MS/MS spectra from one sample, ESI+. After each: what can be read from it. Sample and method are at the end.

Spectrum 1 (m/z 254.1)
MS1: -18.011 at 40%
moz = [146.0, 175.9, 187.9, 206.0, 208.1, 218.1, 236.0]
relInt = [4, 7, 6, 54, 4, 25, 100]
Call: Ion formula probably C12H16NO5+. The call may need more than this one scan. RT 68.3 min. Energy setting: 35.

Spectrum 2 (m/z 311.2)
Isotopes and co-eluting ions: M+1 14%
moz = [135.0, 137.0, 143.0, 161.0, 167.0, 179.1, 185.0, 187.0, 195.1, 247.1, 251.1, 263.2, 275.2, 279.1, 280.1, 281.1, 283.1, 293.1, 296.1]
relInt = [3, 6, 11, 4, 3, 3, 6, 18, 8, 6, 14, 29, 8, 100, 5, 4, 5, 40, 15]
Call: Ion formula probably C17H27O5+. The call may need more than this one scan. RT 69.2 min. Energy setting: 35.

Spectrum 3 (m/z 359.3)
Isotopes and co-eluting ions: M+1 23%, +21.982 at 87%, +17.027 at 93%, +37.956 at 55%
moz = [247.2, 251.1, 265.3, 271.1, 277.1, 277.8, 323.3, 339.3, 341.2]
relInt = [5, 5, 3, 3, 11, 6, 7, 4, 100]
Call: Ion formula probably C23H35O3+. The call may need more than this one scan. RT 72.1 min. Energy setting: 35.

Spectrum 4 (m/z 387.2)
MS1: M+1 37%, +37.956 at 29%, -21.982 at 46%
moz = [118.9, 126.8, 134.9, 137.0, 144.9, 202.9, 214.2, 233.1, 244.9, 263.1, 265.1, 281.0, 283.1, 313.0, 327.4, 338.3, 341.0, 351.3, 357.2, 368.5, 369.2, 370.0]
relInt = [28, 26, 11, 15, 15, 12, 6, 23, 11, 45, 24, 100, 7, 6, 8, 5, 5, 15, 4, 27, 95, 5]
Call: Ion formula probably C22H27O6+. The call may need more than this one scan. RT 74.4 min. Energy setting: 35.

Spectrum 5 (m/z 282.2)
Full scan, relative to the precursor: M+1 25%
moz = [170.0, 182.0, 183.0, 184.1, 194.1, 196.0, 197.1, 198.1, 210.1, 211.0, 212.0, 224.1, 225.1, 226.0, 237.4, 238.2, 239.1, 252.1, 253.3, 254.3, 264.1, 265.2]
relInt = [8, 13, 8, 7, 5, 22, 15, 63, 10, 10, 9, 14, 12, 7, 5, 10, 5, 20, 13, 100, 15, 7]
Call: Ion formula probably C19H24NO+. The call may need more than this one scan. RT 75.5 min. Energy setting: 35.

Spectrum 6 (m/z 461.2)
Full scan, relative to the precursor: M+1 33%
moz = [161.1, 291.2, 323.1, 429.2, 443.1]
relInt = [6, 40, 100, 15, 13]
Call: Ion formula probably C25H26NaO7+. The call may need more than this one scan. RT 79.6 min. Energy setting: 35.

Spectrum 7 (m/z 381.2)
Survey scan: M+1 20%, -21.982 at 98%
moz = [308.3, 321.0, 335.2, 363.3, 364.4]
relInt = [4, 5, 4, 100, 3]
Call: Ion formula probably C25H33O3+. The call may need more than this one scan. RT 79.6 min. Energy setting: 35.

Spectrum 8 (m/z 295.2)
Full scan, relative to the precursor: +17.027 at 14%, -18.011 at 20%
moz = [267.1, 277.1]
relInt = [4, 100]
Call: Ion formula probably C17H27O4+. The call may need more than this one scan. RT 80.0 min. Energy setting: 35.

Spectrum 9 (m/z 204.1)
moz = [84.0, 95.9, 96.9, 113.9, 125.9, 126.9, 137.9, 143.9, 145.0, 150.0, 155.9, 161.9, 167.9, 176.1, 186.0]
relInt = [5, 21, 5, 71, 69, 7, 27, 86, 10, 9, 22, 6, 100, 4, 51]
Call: Ion formula probably C8H14NO5+. The call may need more than this one scan. RT 81.3 min. Energy setting: 35.

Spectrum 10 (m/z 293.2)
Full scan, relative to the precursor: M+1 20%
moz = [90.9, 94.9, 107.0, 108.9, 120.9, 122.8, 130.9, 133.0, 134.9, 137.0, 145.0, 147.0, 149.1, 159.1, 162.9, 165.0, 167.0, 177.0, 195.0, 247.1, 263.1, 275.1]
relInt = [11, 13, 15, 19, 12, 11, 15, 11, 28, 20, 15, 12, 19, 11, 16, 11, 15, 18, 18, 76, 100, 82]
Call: Ion formula probably C17H25O4+. The call may need more than this one scan. RT 82.1 min. Energy setting: 35.

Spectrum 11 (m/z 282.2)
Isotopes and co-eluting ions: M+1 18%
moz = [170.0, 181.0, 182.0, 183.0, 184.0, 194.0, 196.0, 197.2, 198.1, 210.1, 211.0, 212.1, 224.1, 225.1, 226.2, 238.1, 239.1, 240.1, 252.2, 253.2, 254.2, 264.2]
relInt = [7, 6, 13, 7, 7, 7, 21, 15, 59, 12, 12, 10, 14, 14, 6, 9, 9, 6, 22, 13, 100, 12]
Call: Ion formula probably C19H24NO+. The call may need more than this one scan. RT 83.7 min. Energy setting: 35.

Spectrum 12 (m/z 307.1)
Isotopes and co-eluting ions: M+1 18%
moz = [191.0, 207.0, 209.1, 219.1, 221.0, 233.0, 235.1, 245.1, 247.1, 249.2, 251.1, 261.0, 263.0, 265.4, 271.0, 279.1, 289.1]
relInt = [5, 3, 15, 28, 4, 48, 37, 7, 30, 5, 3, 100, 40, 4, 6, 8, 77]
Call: Ion formula probably C16H19O6+. The call may need more than this one scan. RT 86.0 min. Energy setting: 35.

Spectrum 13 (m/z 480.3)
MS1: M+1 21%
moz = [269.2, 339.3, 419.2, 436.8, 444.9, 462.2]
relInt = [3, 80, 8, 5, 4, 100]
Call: Ion formula probably C23H47NO7P+. The call may need more than this one scan. RT 86.6 min. Energy setting: 35.

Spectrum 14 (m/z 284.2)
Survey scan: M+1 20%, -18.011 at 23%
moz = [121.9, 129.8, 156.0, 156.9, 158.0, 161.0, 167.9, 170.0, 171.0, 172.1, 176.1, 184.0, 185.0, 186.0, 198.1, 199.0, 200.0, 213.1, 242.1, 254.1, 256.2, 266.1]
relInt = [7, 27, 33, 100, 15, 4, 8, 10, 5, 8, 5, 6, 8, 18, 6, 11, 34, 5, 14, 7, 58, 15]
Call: Ion formula probably C19H26NO+. The call may need more than this one scan. RT 87.0 min. Energy setting: 35.

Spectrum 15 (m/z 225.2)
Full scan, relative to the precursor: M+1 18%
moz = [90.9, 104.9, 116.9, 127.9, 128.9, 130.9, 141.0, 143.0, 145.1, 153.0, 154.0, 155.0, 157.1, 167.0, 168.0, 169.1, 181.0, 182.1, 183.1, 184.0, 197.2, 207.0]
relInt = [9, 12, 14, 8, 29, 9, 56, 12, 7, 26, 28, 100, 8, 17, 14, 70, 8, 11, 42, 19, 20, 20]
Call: Ion formula probably C17H21+. The call may need more than this one scan. RT 87.7 min. Energy setting: 35.

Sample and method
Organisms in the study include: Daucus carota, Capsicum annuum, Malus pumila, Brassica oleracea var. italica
Instrument: LTQ-FT (Thermo Fisher Scientific)
Sample: tissue: root; isolate: KDRI2022_SE62_KP004; organism: Daucus carota
Title: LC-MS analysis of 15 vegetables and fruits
